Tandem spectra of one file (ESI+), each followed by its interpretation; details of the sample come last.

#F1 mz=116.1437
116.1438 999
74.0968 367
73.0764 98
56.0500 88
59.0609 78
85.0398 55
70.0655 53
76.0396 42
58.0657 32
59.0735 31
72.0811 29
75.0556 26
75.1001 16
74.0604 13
Ion formula probably C7H18N+. tR 7.7 min.

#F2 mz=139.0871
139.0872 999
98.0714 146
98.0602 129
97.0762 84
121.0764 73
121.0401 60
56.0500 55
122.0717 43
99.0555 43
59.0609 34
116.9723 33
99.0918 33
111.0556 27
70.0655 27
Ion formula probably C7H11N2O+. Estimated probability 0.66. tR 7.7 min.
Fragment ions: 139.0872: precursor | 121.0764: C7H9N2+ (H2O lost) | 111.0556: C5H7N2O+ (C2H4 lost) | 99.0555: C4H7N2O+ (C3H4 lost) | 98.0602: C5H8NO+ (C2H3N lost) | 97.0762: C5H9N2+ (C2H2O lost) | 70.0655: C4H8N+ (C3H3NO lost) | 59.0609: C2H7N2+ (C5H4O lost) | 56.0500: C3H6N+ (C4H5NO lost)

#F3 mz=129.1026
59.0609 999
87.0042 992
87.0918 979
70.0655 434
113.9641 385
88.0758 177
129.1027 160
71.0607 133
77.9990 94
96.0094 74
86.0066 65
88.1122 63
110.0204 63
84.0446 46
Ion C6H13N2O+, likely [M+H]+ of C6H12N2O; structure open. Estimated probability 0.82. tR 7.7 min.
Fragment ions: 129.1027: precursor | 88.0758: C4H10NO+ (C2H3N lost) | 87.0918: C4H11N2+ (C2H2O lost) | 84.0446: C4H6NO+ (C2H7N lost) | 71.0607: C3H7N2+ (C3H6O lost) | 70.0655: C4H8N+ (C2H5NO lost) | 59.0609: C2H7N2+ (C4H6O lost)

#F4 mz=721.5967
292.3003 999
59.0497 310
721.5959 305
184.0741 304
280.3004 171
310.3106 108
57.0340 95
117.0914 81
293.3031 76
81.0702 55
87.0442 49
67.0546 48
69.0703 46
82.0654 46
Low-mass fragments fit 117.0914 C6H13O2+, 81.0702 C6H9+, 59.0497 C3H7O+, 57.0340 C3H5O+. No confident formula. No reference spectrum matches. tR 7.6 min.

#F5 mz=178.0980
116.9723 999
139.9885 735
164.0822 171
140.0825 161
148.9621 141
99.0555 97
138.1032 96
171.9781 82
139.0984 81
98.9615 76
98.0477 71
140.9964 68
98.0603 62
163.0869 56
Ion formula probably C9H12N3O+. This scan alone may not settle the call. Much of the strong signal is not assigned to this ion. tR 7.6 min.

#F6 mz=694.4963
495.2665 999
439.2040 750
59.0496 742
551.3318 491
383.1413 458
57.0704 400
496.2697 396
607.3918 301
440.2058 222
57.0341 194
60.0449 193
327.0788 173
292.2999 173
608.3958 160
Low-mass fragments fit 60.0449 C2H6NO+, 59.0496 C3H7O+, 57.0704 C4H9+, 57.0341 C3H5O+. No confident formula. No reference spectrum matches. tR 7.6 min.

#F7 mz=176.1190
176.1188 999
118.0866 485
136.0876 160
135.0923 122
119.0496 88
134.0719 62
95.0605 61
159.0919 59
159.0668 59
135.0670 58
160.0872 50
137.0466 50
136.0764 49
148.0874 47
Ion formula C10H14N3+; adduct and structure open. This scan alone may not settle the call. tR 7.7 min.

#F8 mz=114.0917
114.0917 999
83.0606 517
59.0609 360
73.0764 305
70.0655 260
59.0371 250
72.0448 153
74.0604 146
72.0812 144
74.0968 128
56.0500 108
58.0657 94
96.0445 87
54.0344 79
Ion C6H12NO+, likely [M+H]+ of C6H11NO; structure open. Estimated probability 0.77. tR 7.5 min.
Ranked candidates for C6H11NO [M+H]+: Caprolactam, OC1=NCCCCC1 0.48 | 3-iminohexan-2-one, CCCC(=N)C(C)=O 0.06 | not listed 0.46
Fragment ions: 114.0917: precursor | 74.0604: C3H8NO+ (C3H4 lost) | 72.0812: C4H10N+ (C2H2O lost) | 72.0448: C3H6NO+ (C3H6 lost) | 70.0655: C4H8N+ (C2H4O lost) | 58.0657: C3H8N+ (C3H4O lost) | 56.0500: C3H6N+ (C3H6O lost) | 54.0344: C3H4N+ (C3H8O lost)

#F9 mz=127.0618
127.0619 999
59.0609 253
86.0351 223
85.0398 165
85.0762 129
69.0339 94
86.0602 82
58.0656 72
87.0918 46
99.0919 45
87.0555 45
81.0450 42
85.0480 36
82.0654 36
Ion formula probably C4H7N4O+. tR 7.7 min.

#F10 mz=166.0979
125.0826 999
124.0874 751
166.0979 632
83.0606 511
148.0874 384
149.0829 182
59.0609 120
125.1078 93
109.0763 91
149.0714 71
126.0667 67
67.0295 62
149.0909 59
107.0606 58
Ion C8H12N3O+, likely [M+H]+ of C8H11N3O; structure open. Estimated probability 0.94. tR 7.7 min.
Fragment ions: 166.0979: precursor | 149.0714: C8H9N2O+ (NH3 lost) | 148.0874: C8H10N3+ (H2O lost) | 126.0667: C5H8N3O+ (C3H4 lost) | 124.0874: C6H10N3+ (C2H2O lost) | 109.0763: C6H9N2+ (C2H3NO lost) | 107.0606: C6H7N2+ (C2H5NO lost) | 83.0606: C4H7N2+ (C4H5NO lost) | 67.0295: C3H3N2+ (C5H9NO lost) | 59.0609: C2H7N2+

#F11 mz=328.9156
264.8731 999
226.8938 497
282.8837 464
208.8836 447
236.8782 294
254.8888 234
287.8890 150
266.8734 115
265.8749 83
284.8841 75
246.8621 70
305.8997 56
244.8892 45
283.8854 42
Likely inorganic or metal-containing ion. Estimated probability 0.80. tR 7.8 min.

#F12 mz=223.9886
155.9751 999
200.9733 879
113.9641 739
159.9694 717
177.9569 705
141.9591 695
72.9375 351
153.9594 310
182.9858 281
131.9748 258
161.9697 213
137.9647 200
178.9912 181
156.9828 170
Likely inorganic or metal-containing ion. Estimated probability 0.80. tR 7.7 min.

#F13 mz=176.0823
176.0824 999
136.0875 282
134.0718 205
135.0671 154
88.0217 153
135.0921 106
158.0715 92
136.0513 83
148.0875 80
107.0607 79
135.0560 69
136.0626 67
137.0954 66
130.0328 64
Ion formula probably C9H10N3O+. Estimated probability 0.52. tR 7.6 min.
Fragment ions: 176.0824: precursor | 158.0715: C9H8N3+ (H2O lost) | 148.0875: C8H10N3+ (CO lost) | 136.0626: C7H8N2O+• | 136.0513: C6H6N3O+ (C3H4 lost) | 135.0560: C7H7N2O+ (C2H3N lost) | 134.0718: C7H8N3+ (C2H2O lost) | 107.0607: C6H7N2+ (C3H3NO lost)

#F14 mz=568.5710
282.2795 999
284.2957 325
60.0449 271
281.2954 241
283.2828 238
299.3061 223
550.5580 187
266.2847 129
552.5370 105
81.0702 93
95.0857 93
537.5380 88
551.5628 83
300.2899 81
Low-mass fragments fit 95.0857 C7H11+, 81.0702 C6H9+, 60.0449 C2H6NO+. No confident formula. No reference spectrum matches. tR 7.6 min.

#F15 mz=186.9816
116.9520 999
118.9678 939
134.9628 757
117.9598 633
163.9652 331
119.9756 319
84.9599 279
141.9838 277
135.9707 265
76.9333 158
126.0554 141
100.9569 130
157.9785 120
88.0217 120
Likely inorganic or metal-containing ion. Estimated probability 0.80. tR 7.8 min.

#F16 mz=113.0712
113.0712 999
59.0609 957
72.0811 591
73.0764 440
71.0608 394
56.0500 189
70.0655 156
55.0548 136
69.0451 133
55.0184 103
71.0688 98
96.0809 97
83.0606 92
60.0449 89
Ion C5H9N2O+, likely [M+H]+ of C5H8N2O; structure open. Estimated probability 0.79. tR 7.7 min.
Ranked candidates for C5H8N2O [M+H]+: 2-methyl-4,5-dihydro-1H-pyrimidin-6-one, CC1=NCCC(=O)N1 0.18 | N-(1-aminoethylidene)prop-2-enamide, C=CC(=O)N=C(C)N 0.04 | 6-Methyl-2,3,4,5-tetrahydropyridazin-3-one, CC1=NNC(=O)CC1 0.04 | not listed 0.74
Fragment ions: 113.0712: precursor | 83.0606: C4H7N2+ (CH2O lost) | 71.0608: C3H7N2+ (C2H2O lost) | 70.0655: C4H8N+ (HNCO lost) | 69.0451: C3H5N2+ (C2H4O lost) | 60.0449: C2H6NO+ (C3H3N lost) | 59.0609: C2H7N2+ (C3H2O lost) | 56.0500: C3H6N+ (C2H3NO lost) | 55.0548: C4H7+ (CH2N2O lost) | 55.0184: C3H3O+ (C2H6N2 lost)

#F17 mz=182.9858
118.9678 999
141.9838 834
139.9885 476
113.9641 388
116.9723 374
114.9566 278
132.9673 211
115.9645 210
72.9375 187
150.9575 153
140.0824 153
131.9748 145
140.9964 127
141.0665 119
Likely inorganic or metal-containing ion. Estimated probability 0.80. tR 7.6 min.

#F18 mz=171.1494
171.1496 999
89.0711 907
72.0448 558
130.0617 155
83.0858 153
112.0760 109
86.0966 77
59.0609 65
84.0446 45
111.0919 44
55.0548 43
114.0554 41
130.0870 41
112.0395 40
Ion C9H19N2O+, likely [M+H]+ of C9H18N2O; structure open. Estimated probability 0.89. tR 7.6 min.
Ranked candidates for C9H18N2O [M+H]+: 3-Cyclohexyl-1,1-dimethylurea, CN(C)C(=O)NC1CCCCC1 0.45 | not listed 0.55
Fragment ions: 171.1496: precursor | 112.0760: C6H10NO+ (C3H9N lost) | 111.0919: C6H11N2+ (C3H8O lost) | 89.0711: C3H9N2O+ (C6H10 lost) | 86.0966: C5H12N+ (C4H7NO lost) | 84.0446: C4H6NO+ (C5H13N lost) | 83.0858: C6H11+ (C3H8N2O lost) | 72.0448: C3H6NO+ (C6H13N lost) | 59.0609: C2H7N2+ | 55.0548: C4H7+

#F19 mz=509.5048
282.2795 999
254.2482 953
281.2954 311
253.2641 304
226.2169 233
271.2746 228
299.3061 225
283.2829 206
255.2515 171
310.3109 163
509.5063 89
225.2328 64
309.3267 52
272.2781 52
Likely N-[2-(tetradecanoylamino)ethyl]hexadecanamide, CCCCCCCCCCCCCCCC(=O)NCCNC(=O)CCCCCCCCCCCCC or a close isomer (C32H64N2O2, [M+H]+). Estimated probability 0.78. tR 7.6 min.
Ranked candidates for C32H64N2O2 [M+H]+: N-[2-(tetradecanoylamino)ethyl]hexadecanamide, CCCCCCCCCCCCCCCC(=O)NCCNC(=O)CCCCCCCCCCCCC 0.78 | not listed 0.22
Fragment ions: 509.5063: precursor | 310.3109: C20H40NO+ | 309.3267: C20H41N2+ | 299.3061: C18H39N2O+ | 282.2795: C18H36NO+ | 281.2954: C18H37N2+ | 271.2746: C16H35N2O+ | 254.2482: C16H32NO+ | 253.2641: C16H33N2+ | 226.2169: C14H28NO+ | 225.2328: C14H29N2+

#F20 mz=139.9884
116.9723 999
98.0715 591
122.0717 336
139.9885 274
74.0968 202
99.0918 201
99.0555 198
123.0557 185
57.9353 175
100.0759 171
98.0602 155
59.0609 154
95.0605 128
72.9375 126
Likely inorganic or metal-containing ion. This scan alone may not settle the call. Estimated probability 0.78. tR 7.7 min.

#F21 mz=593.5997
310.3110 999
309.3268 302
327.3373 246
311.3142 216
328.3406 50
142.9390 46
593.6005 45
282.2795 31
Likely CCCCCCCCCCCCCCCCCC(=O)NCCNC(=O)CCCCCCCCCCCCCCCCC or a close isomer (C38H76N2O2, [M+H]+). Class: Fatty Acyls. Estimated probability 0.75. tR 7.6 min.
Ranked candidates for C38H76N2O2 [M+H]+: CCCCCCCCCCCCCCCCCC(=O)NCCNC(=O)CCCCCCCCCCCCCCCCC 0.75 | not listed 0.25
Fragment ions: 593.6005: precursor | 327.3373: C20H43N2O+ | 310.3110: C20H40NO+ | 309.3268: C20H41N2+

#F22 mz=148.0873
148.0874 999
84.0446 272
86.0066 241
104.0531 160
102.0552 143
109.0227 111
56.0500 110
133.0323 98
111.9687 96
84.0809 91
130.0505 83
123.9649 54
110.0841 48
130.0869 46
Ion formula probably C8H10N3+. The call may need more than this one scan. tR 7.7 min.

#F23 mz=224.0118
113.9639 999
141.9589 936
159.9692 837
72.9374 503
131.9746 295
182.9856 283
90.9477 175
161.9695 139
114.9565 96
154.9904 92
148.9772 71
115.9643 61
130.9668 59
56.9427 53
Likely inorganic or metal-containing ion. Estimated probability 0.80. tR 7.8 min.

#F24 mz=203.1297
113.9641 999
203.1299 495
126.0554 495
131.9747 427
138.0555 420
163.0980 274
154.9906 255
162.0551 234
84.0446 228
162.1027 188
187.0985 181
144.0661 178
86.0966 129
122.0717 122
Ion formula probably C11H15N4+. Another ion of the same compound would help confirm this. Much of the strong signal is not assigned to this ion. tR 7.7 min.

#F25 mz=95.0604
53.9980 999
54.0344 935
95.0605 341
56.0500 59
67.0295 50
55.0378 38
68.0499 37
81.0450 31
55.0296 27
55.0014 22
Ion formula C5H7N2+; adduct and structure open. tR 7.6 min.

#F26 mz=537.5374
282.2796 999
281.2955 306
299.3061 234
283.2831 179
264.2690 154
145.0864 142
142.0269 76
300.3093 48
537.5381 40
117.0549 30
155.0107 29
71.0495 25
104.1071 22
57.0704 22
Tentatively N-[2-(hexadecanoylamino)ethyl]hexadecanamide, CCCCCCCCCCCCCCCC(=O)NCCNC(=O)CCCCCCCCCCCCCCC or a related isomer (C34H68N2O2, [M+H]+). Class: Fatty Acyls. Estimated probability 0.65. tR 7.7 min.
Ranked candidates for C34H68N2O2 [M+H]+: N-[2-(hexadecanoylamino)ethyl]hexadecanamide, CCCCCCCCCCCCCCCC(=O)NCCNC(=O)CCCCCCCCCCCCCCC 0.65 | not listed 0.35
Fragment ions: 537.5381: precursor | 299.3061: C18H39N2O+ | 282.2796: C18H36NO+ | 281.2955: C18H37N2+ | 264.2690: C18H34N+

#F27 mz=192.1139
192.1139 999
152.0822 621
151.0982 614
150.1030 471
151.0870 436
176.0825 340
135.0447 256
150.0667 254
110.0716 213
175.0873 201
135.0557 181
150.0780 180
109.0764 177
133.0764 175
Ion formula probably C10H14N3O+. The call may need more than this one scan. Estimated probability 0.56. tR 7.6 min.
Fragment ions: 192.1139: precursor | 176.0825: C9H10N3O+ (CH4 lost) | 175.0873: C10H11N2O+ (NH3 lost) | 152.0822: C7H10N3O+ (C3H4 lost) | 151.0870: C8H11N2O+ (C2H3N lost) | 150.1030: C8H12N3+ (C2H2O lost) | 150.0667: C7H8N3O+ (C3H6 lost) | 135.0557: C7H7N2O+ (C3H7N lost) | 133.0764: C8H9N2+ (C2H5NO lost) | 110.0716: C5H8N3+ (C5H6O lost) | 109.0764: C6H9N2+ (C4H5NO lost)

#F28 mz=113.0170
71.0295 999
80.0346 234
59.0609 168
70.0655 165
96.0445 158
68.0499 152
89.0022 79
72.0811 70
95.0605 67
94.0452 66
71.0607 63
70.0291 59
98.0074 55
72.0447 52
No confident formula. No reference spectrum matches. tR 7.8 min.

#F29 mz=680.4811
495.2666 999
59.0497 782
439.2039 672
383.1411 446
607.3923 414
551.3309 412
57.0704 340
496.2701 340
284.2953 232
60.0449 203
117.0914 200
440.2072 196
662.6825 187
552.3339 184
Ion formula probably C42H67NO4P+. Another ion of the same compound would help confirm this. Estimated probability 0.71. tR 7.6 min.
Fragment ions: 607.3923: C38H56O4P+ (C4H11N lost) | 551.3309: C34H48O4P+ | 495.2666: C30H40O4P+ | 439.2039: C26H32O4P+ | 383.1411: C22H24O4P+ | 284.2953: C18H38NO+ | 59.0497: C3H7O+ | 57.0704: C4H9+

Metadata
Sample origin: Mus musculus
Acquired on: Q-Exactive
Material: feces
Dataset: assorted dataset
Keywords: hypoxia atherosclerosis sleep apnea
MassIVE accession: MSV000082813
